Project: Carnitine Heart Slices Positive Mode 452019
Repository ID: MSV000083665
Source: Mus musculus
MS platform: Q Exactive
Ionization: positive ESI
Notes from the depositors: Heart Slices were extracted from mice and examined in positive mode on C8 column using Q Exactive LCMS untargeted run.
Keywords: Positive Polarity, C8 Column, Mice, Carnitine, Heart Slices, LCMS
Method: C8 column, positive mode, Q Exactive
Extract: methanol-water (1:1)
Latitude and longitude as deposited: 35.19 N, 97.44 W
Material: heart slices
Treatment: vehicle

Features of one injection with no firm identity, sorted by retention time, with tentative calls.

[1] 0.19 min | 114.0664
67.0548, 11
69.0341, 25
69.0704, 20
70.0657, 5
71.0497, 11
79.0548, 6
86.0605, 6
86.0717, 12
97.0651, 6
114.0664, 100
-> Ion C4H8N3O+, likely [M+H]+ of C4H7N3O; structure open.

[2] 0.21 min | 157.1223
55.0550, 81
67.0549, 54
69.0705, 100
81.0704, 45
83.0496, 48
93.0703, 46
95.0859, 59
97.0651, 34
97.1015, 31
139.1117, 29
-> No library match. No confident formula. Mass differences fit H2O to 139.1117, C2H4O2 to 97.1015. Low-mass fragments fit 97.1015 C7H13+, 97.0651 C6H9O+, 95.0859 C7H11+, 83.0496 C5H7O+, 81.0704 C6H9+, 69.0705 C5H9+, 67.0549 C5H7+, 55.0550 C4H7+.

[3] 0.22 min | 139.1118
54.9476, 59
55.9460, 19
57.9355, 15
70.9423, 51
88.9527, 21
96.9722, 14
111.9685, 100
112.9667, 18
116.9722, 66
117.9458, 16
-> Reads as inorganic or metal-containing ion.

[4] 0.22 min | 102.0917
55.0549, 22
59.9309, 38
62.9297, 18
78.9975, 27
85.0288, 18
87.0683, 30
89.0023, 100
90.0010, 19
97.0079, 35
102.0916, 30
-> Tentative composition C5H12NO+. Possibly formed in the source. Much of the strong signal is not assigned to this ion.

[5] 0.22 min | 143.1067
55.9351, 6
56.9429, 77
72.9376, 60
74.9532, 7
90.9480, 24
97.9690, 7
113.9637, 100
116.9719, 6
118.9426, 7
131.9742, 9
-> Reads as inorganic or metal-containing ion.

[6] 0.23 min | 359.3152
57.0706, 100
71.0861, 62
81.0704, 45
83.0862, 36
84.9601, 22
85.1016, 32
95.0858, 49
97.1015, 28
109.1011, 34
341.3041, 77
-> Likely the lipid MG 18:0 (C21H42O4, [M+H]+).
Assigned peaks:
  109.1011 C8H13+
  97.1015 C7H13+
  95.0858 C7H11+
  85.1016 C6H13+
  83.0862 C6H11+
  81.0704 C6H9+
  71.0861 C5H11+
  57.0706 C4H9+

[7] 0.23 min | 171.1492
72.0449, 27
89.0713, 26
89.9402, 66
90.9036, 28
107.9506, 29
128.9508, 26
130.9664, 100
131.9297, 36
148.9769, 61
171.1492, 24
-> Tentative composition C9H19N2O+. A better scan would help confirm this. Much of the strong signal is not assigned to this ion.

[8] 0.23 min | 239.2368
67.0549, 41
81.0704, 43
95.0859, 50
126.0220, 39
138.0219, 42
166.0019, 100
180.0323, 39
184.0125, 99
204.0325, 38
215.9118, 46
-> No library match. No confident formula. Low-mass fragments fit 95.0859 C7H11+, 81.0704 C6H9+, 67.0549 C5H7+.
